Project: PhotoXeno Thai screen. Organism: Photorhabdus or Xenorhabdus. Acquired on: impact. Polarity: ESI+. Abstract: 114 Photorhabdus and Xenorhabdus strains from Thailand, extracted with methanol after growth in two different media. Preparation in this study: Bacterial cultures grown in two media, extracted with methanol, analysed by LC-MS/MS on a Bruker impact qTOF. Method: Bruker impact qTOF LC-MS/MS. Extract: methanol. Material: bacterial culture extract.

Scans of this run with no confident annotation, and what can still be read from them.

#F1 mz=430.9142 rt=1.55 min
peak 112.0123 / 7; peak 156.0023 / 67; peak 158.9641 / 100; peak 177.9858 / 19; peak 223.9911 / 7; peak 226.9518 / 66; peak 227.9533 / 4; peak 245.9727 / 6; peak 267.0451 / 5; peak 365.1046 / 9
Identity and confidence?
Reads as inorganic or metal-containing ion. This scan alone may not settle the call.

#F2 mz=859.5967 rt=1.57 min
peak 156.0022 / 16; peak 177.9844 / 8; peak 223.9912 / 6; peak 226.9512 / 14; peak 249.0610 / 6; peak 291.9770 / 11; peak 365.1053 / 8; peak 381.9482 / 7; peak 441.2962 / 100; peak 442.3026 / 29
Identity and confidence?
The ion is C52H84NaO8+. This scan alone may not settle the call.
Peaks: m/z 249.0610 C9H13O8+

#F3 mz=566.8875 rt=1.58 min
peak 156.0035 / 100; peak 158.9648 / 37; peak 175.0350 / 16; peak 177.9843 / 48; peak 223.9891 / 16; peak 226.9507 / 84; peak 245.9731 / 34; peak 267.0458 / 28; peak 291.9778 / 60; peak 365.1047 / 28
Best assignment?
Reads as inorganic or metal-containing ion.
